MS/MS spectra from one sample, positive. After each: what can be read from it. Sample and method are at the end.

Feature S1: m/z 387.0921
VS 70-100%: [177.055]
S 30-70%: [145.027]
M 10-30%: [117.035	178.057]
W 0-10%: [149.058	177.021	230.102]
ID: C16H19O11+; most likely C16H18O11 as [M+H]+. No structure assigned. This scan alone may not settle the call. Elutes at 90 s.
Chance of each structure for C16H18O11 [M+H]+: 0.26 O-Feruloylgalactaric acid, COc1cc(C=CC(=O)OC(C(=O)O)C(O)C(O)C(O)C(=O)O)ccc1O; 0.74 none of these
Annotated peaks: 177.055 C10H9O3+; 145.027 C9H5O2+

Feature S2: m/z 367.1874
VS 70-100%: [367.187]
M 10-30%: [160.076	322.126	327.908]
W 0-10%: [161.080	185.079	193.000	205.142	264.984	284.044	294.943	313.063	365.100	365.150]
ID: C18H27N2O6+; most likely C18H26N2O6 as [M+H]+. No structure assigned. This scan alone may not settle the call. Elutes at 40 s.
Chance of each structure for C18H26N2O6 [M+H]+: 0.48 CN(C)CCc1c[nH]c2ccc(OC3OC(CO)C(O)C(O)C3O)cc12; 0.17 CN(C)CCc1c[nH]c2cc(OC3OC(CO)C(O)C(O)C3O)ccc12; 0.35 none of these
Annotated peaks: 367.187 C18H27N2O6+ precursor; 322.126 C16H20NO6+ loss of C2H7N; 205.142 C10H21O4+; 185.079 C9H13O4+; 161.080 C7H13O4+; 160.076 C10H10NO+

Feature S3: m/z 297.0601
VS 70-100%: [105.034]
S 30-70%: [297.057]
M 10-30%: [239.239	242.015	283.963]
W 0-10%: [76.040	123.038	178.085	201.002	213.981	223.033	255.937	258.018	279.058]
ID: C13H13O8+; most likely C13H12O8 as [M+H]+. No structure assigned. This scan alone may not settle the call. Elutes at 69 s.
Chance of each structure for C13H12O8 [M+H]+: 0.08 2-(2-benzoyloxy-2-oxoethyl)-2-hydroxybutanedioic acid, O=C(O)CC(O)(CC(=O)OC(=O)c1ccccc1)C(=O)O; 0.05 2-benzoyloxypropane-1,2,3-tricarboxylic acid, O=C(O)CC(CC(=O)O)(OC(=O)c1ccccc1)C(=O)O; 0.87 none of these
Annotated peaks: 297.057 C13H13O8+ precursor; 201.002 C7H5O7+ loss of C6H8O; 105.034 C7H5O+

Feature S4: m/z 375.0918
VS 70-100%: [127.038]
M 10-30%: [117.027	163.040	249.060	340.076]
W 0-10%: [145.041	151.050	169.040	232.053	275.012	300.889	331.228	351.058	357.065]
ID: C15H19O11+; most likely C15H18O11 as [M+H]+. No structure assigned. This scan alone may not settle the call. Elutes at 66 s.
Annotated peaks: 249.060 C9H13O8+; 163.040 C9H7O3+; 127.038 C6H7O3+

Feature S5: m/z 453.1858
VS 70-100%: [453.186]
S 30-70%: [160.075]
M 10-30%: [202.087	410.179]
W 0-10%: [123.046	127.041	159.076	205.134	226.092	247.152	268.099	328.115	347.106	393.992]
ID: C21H29N2O9+; most likely C21H28N2O9 as [M+H]+. No structure assigned. This scan alone may not settle the call. Elutes at 77 s.
Chance of each structure for C21H28N2O9 [M+H]+: 0.10 CN(C)CCc1c[nH]c2ccc(OC3OC(COC(=O)CC(=O)O)C(O)C(O)C3O)cc12 (in silico); 0.05 CN(C)CCc1c[nH]c2cccc(OC3OC(COC(=O)CC(=O)O)C(O)C(O)C3O)c12 (in silico); 0.85 none of these
Annotated peaks: 453.186 C21H29N2O9+ precursor; 410.179 C20H28NO8+ loss of HNCO; 347.106 C13H19N2O9+; 328.115 C18H18NO5+; 268.099 C9H18NO8+; 247.152 C12H23O5+; 226.092 C7H16NO7+; 205.134 C12H17N2O+; 202.087 C12H12NO2+; 160.075 C10H10NO+; 159.076 C6H11N2O3+

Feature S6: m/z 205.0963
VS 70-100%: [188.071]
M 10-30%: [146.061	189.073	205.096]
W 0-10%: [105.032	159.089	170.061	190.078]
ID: Likely Tryptophan, NC(Cc1c[nH]c2ccccc12)C(=O)O (C11H12N2O2, [M+H]+). This scan alone may not settle the call. Elutes at 76 s.
Chance of each structure for C11H12N2O2 [M+H]+: 0.79 Tryptophan, NC(Cc1c[nH]c2ccccc12)C(=O)O; 0.21 none of these
Annotated peaks: 205.096 C11H13N2O2+ precursor; 188.071 C11H10NO2+ loss of NH3; 146.061 C9H8NO+ loss of C2H5NO; 105.032 C7H5O+

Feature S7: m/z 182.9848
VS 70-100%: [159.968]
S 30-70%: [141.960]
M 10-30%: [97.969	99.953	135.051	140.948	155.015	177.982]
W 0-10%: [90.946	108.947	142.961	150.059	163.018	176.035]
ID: Likely inorganic or metal-containing ion. This scan alone may not settle the call. Elutes at 73 s.

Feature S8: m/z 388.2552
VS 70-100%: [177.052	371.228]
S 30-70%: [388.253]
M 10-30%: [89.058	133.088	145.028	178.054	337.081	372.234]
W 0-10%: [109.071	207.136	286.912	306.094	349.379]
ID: Likely Octaethylene glycol, OCCOCCOCCOCCOCCOCCOCCOCCO (C16H34O9, [M+NH4]+). Likely class: Organooxygen compounds. This scan alone may not settle the call. Elutes at 109 s.
Chance of each structure for C16H34O9 [M+NH4]+: 0.85 Octaethylene glycol, OCCOCCOCCOCCOCCOCCOCCOCCO; 0.15 none of these
Annotated peaks: 388.253 C16H38NO9+ precursor; 371.228 C16H35O9+ loss of NH3; 207.136 C13H19O2+; 177.052 C10H9O3+; 145.028 C9H5O2+; 89.058 C4H9O2+ (*CCOCCO)

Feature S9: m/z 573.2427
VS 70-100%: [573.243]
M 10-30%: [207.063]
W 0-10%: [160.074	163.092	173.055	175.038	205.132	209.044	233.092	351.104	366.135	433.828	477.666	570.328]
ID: Best ion formula, uncertain: C29H37N2O10+. This scan alone may not settle the call. Elutes at 144 s.
Annotated peaks: 573.243 C29H37N2O10+ precursor; 233.092 C12H13N2O3+; 209.044 C10H9O5+; 207.063 C11H11O4+; 205.132 C12H17N2O+; 175.038 C10H7O3+; 173.055 C6H9N2O4+; 160.074 C10H10NO+

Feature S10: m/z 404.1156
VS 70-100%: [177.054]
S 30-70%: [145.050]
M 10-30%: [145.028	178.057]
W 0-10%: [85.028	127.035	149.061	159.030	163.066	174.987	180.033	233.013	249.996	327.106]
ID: [M+NH4]+ of C16H18O11; probably O-Feruloylgalactaric acid, COc1cc(C=CC(=O)OC(C(=O)O)C(O)C(O)C(O)C(=O)O)ccc1O or a near isomer. Elutes at 93 s.
Chance of each structure for C16H18O11 [M+NH4]+: 0.47 O-Feruloylgalactaric acid, COc1cc(C=CC(=O)OC(C(=O)O)C(O)C(O)C(O)C(=O)O)ccc1O; 0.53 none of these
Annotated peaks: 327.106 C15H19O8+ loss of CH3NO3; 233.013 C4H9O11+; 177.054 C10H9O3+; 174.987 C5H3O7+; 145.050 C6H9O4+; 145.028 C9H5O2+; 85.028 C4H5O2+

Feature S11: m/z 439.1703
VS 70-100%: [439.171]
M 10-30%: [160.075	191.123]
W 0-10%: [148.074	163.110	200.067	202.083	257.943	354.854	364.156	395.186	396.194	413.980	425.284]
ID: C20H27N2O9+; most likely C20H26N2O9 as [M+H]+. No structure assigned. This scan alone may not settle the call. Elutes at 75 s.
Chance of each structure for C20H26N2O9 [M+H]+: 0.16 CNCCc1c[nH]c2ccc(OC3OC(COC(=O)CC(=O)O)C(O)C(O)C3O)cc12 (in silico); 0.84 none of these
Annotated peaks: 439.171 C20H27N2O9+ precursor; 163.110 C11H15O+; 160.075 C10H10NO+; 148.074 C9H10NO+

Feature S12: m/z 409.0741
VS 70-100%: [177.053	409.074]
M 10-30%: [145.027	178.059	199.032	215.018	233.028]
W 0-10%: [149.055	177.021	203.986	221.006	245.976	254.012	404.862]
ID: Likely O-Feruloylgalactaric acid, COc1cc(C=CC(=O)OC(C(=O)O)C(O)C(O)C(O)C(=O)O)ccc1O (C16H18O11, [M+Na]+). Likely class: Organooxygen compounds. Elutes at 90 s.
Chance of each structure for C16H18O11 [M+Na]+: 0.81 O-Feruloylgalactaric acid, COc1cc(C=CC(=O)OC(C(=O)O)C(O)C(O)C(O)C(=O)O)ccc1O; 0.19 none of these
Annotated peaks: 409.074 C16H18NaO11+ precursor; 215.018 C8H7O7+

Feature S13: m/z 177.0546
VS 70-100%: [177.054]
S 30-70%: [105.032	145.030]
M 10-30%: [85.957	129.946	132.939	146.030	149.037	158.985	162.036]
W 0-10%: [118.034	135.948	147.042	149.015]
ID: Best ion formula, uncertain: C10H9O3+. May be an in-source fragment. Elutes at 80 s.

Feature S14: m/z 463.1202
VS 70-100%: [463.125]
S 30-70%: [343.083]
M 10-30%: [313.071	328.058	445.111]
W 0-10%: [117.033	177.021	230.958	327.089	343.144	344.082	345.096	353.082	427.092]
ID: Composition C22H23O11+; not identified further. This scan alone may not settle the call. Elutes at 150 s.
Annotated peaks: 463.125 C22H23O11+ precursor; 445.111 C22H21O10+ loss of H2O; 345.096 C18H17O7+; 343.083 C18H15O7+; 313.071 C17H13O6+; 117.033 C8H5O+

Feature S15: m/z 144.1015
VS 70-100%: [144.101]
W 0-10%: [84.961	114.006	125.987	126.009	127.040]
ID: Composition C7H14NO2+; not identified further. Elutes at 24 s.

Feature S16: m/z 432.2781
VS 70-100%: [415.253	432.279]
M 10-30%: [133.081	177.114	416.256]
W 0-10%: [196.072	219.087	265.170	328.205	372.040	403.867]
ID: [M+NH4]+ of C18H38O10; best candidate, uncertain: Nonaethylene glycol, OCCOCCOCCOCCOCCOCCOCCOCCOCCO. Elutes at 118 s.
Chance of each structure for C18H38O10 [M+NH4]+: 0.62 Nonaethylene glycol, OCCOCCOCCOCCOCCOCCOCCOCCOCCO; 0.38 none of these
Annotated peaks: 432.279 C18H42NO10+ precursor; 415.253 C18H39O10+ loss of NH3; 219.087 C9H15O6+

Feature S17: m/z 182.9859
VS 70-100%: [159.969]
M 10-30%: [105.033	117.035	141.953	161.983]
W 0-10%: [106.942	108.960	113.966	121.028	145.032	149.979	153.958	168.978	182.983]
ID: Likely inorganic or metal-containing ion. This scan alone may not settle the call. Elutes at 105 s.

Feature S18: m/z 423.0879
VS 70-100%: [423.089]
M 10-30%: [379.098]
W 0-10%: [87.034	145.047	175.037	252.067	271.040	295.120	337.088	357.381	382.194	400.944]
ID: Best ion formula, uncertain: C17H20NaO11+. This scan alone may not settle the call. Elutes at 147 s.
Annotated peaks: 423.089 C17H20NaO11+ precursor; 379.098 C16H20NaO9+ loss of CO2; 337.088 C14H18NaO8+ loss of C3H2O3; 271.040 C9H12NaO8+; 145.047 C4H10NaO4+

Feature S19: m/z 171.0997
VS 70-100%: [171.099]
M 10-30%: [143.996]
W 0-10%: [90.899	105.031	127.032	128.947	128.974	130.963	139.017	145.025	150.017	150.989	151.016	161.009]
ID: Best ion formula, uncertain: C7H16NaO3+. Another ion of the same compound would help confirm this. Elutes at 98 s.

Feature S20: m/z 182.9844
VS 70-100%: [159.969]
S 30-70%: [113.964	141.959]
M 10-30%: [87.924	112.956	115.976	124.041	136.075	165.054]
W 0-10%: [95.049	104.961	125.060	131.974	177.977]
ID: Likely inorganic or metal-containing ion. Elutes at 23 s.

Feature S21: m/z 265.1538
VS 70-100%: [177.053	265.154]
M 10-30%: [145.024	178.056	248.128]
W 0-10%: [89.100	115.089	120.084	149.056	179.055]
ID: Likely Feruloylputrescine, COc1cc(C=CC(=O)NCCCCN)ccc1O (C14H20N2O3, [M+H]+). This scan alone may not settle the call. Elutes at 89 s.
Chance of each structure for C14H20N2O3 [M+H]+: 0.72 Feruloylputrescine, COc1cc(C=CC(=O)NCCCCN)ccc1O; 0.06 COc1ccc(C=CC(=O)NCCCCN)cc1O; 0.22 none of these
Annotated peaks: 265.154 C14H21N2O3+ precursor; 248.128 C14H18NO3+ loss of NH3; 177.053 C10H9O3+ feruloyl acylium

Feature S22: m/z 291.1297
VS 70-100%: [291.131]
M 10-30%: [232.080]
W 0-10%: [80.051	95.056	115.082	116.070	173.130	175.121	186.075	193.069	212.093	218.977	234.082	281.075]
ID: C10H19N4O6+; most likely C10H18N4O6 as [M+H]+. No structure assigned. This scan alone may not settle the call. Elutes at 19 s.
Chance of each structure for C10H18N4O6 [M+H]+: 0.14 NC(N)=NCCCC(NC(CC(=O)O)C(=O)O)C(=O)O; 0.06 Argininosuccinic acid, N=C(NCCCC(N)C(=O)O)NC(CC(=O)O)C(=O)O; 0.04 N2-(3-Carboxy-2-hydroxy-1-oxopropyl)arginine, N=C(N)NCCCC(NC(=O)C(O)CC(=O)O)C(=O)O; 0.03 N=C(N)NCCCC(NC(=O)CC(O)C(=O)O)C(=O)O; 0.73 none of these
Annotated peaks: 291.131 C10H19N4O6+ precursor; 232.080 C9H14NO6+ loss of CH5N3; 193.069 C7H13O6+ loss of C3H6N4; 186.075 C8H12NO4+; 116.070 C5H10NO2+; 80.051 C5H6N+

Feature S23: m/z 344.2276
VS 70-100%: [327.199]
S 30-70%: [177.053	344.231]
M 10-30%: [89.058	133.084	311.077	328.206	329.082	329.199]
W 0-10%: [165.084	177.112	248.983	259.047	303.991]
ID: Likely heptaethylene glycol, OCCOCCOCCOCCOCCOCCOCCO (C14H30O8, [M+NH4]+). Likely class: Organooxygen compounds. This scan alone may not settle the call. Elutes at 99 s.
Chance of each structure for C14H30O8 [M+NH4]+: 0.89 heptaethylene glycol, OCCOCCOCCOCCOCCOCCOCCO; 0.11 none of these
Annotated peaks: 327.199 C14H31O8+ loss of NH3; 133.084 C6H13O3+ (*CCOCCOCCO); 89.058 C4H9O2+ (*CCOCCO)

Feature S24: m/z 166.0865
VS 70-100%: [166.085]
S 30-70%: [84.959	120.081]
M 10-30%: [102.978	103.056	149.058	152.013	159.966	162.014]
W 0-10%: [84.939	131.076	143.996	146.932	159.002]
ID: C9H12NO2+; most likely C9H11NO2 as [M+H]+. No structure assigned. Elutes at 45 s.

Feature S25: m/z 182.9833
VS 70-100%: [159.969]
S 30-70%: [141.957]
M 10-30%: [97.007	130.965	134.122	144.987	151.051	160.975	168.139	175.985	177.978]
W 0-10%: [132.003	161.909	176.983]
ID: Likely inorganic or metal-containing ion. This scan alone may not settle the call. Elutes at 111 s.

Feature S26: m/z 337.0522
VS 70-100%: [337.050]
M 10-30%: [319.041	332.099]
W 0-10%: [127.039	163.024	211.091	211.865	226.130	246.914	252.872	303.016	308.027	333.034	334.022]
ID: Composition C13H14NaO9+; not identified further. Another ion of the same compound would help confirm this. Elutes at 70 s.

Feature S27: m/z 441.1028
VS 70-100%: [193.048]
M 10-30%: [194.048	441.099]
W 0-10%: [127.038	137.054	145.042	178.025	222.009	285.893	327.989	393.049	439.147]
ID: Best ion formula, uncertain: C19H21O12+. This scan alone may not settle the call. Elutes at 122 s.
Annotated peaks: 441.099 C19H21O12+ precursor; 193.048 C10H9O4+; 127.038 C6H7O3+

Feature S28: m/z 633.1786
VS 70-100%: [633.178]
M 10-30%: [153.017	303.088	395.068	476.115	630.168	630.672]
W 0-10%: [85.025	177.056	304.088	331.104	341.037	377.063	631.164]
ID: [M+Na]+ of C28H34O15; probably COc1cc(C2CC(=O)c3c(O)cc(OC4OC(CO)C(O)C(O)C4OC4OC(C)C(O)C(O)C4O)cc3O2)ccc1O or a near isomer. Elutes at 166 s.
Chance of each structure for C28H34O15 [M+Na]+: 0.30 Hesperidin, COc1ccc(C2CC(=O)c3c(O)cc(OC4OC(COC5OC(C)C(O)C(O)C5O)C(O)C(O)C4O)cc3O2)cc1O; 0.09 Neohesperidin, COc1ccc(C2CC(=O)c3c(O)cc(OC4OC(CO)C(O)C(O)C4OC4OC(C)C(O)C(O)C4O)cc3O2)cc1O; 0.07 Clematin, COc1cc(C2CC(=O)c3c(O)cc(OC4OC(COC5OC(C)C(O)C(O)C5O)C(O)C(O)C4O)cc3O2)ccc1O; 0.05 COc1cc(C2CC(=O)c3c(O)cc(OC4OC(CO)C(O)C(O)C4OC4OC(C)C(O)C(O)C4O)cc3O2)ccc1O; 0.04 COc1ccc(C=CC(=O)c2c(O)cc(OC3OC(CO)C(O)C(O)C3OC3OC(C)C(O)C(O)C3O)cc2O)cc1O; 0.45 none of these
Annotated peaks: 633.178 C28H34NaO15+ precursor; 377.063 C19H14NaO7+; 331.104 C14H19O9+; 303.088 C16H15O6+; 177.056 C10H9O3+; 153.017 C7H5O4+; 85.025 C2H6NaO2+

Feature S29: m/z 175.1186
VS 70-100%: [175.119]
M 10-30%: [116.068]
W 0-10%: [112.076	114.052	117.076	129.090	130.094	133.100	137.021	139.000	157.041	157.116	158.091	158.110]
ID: [M+H]+ of C6H14N4O2; a weak lead is Arginine, NC(N)=NCCCC(N)C(=O)O or something close to it. Likely class: Carboxylic acids and derivatives. Elutes at 19 s.
Chance of each structure for C6H14N4O2 [M+H]+: 0.43 Arginine, NC(N)=NCCCC(N)C(=O)O; 0.05 CCOC(=O)C(N)CNC(=N)N (in silico); 0.05 3-amino-5-(diaminomethylideneamino)pentanoic acid, N=C(N)NCCC(N)CC(=O)O; 0.47 none of these
Annotated peaks: 175.119 C6H15N4O2+ precursor; 158.091 C6H12N3O2+ loss of NH3

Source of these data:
Organism or sample type: Citrus sinensis
Mass spectrometer: maXis 4G
Material: leaf
Extract: ethanol (100%)
Study: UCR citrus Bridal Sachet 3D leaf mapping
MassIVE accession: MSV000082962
